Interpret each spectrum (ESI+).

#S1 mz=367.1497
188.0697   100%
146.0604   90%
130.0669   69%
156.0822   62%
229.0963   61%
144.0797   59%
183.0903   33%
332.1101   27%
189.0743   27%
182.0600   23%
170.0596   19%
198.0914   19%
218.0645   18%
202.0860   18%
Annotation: Tentatively 1-beta-D-Glucopyranosyl-L-tryptophan, NC(Cc1cn(C2OC(CO)C(O)C(O)C2O)c2ccccc12)C(=O)O (C17H22N2O7, [M+H]+). Likely class: Nucleoside and nucleotide analogues. RT = 0.7 min.
Possible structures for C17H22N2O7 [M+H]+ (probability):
- 1-beta-D-Glucopyranosyl-L-tryptophan, NC(Cc1cn(C2OC(CO)C(O)C(O)C2O)c2ccccc12)C(=O)O, p=0.68
- Tryptophan 2-C-mannoside, NC(Cc1c(C2OC(CO)C(O)C(O)C2O)[nH]c2ccccc12)C(=O)O, p=0.09
- other, p=0.23
Annotated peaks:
- m/z 146.0604 C9H8NO+
- m/z 170.0596 C11H8NO+
- m/z 182.0600 C12H8NO+
- m/z 188.0697 C11H10NO2+
- m/z 198.0914 C13H12NO+
- m/z 202.0860 C12H12NO2+
- m/z 229.0963 C13H13N2O2+

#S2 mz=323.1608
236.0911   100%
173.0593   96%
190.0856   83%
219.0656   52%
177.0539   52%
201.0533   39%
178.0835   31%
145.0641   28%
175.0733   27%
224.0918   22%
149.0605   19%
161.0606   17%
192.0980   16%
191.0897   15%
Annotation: Ranked ion formulas (unconfirmed): C16H23N2O5+ (61% of fragment height). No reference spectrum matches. RT = 0.7 min

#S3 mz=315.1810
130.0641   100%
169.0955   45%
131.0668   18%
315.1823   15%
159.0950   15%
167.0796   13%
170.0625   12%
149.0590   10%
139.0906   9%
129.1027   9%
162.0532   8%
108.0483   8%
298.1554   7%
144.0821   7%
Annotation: Tentative composition C17H23N4O2+. RT = 0.7 min

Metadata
Source: Mus musculus
Instrument: impact
Material: caecum tissue
Health: healthy
Extract: methanol-water (1:1)
Method: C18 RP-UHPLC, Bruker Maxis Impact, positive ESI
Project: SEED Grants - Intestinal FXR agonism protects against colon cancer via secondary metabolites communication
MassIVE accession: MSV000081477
